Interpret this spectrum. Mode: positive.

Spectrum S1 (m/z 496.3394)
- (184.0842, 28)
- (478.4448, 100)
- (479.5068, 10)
The ion is C24H51NO7P+. A better scan would help confirm this. Much of the strong signal is not assigned to this ion. Eluted at 27.8 min.

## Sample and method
Organism or sample type: Mus musculus; MERS coronavirus
Instrument: LTQ Orbitrap Velos
Treatment: icMERS-CoV MA1 infection, 5x10^6 pfu
Method: lipidomics LC-MS/MS positive mode, LTQ Orbitrap Velos, HSS T3
Material: lung
Time: day 7
Dose: 5x10^6 pfu
Strain: C57BL/6J-hDPP4
Study: Mouse lung lipidome response to an icMERS coronavirus MM001
Accession: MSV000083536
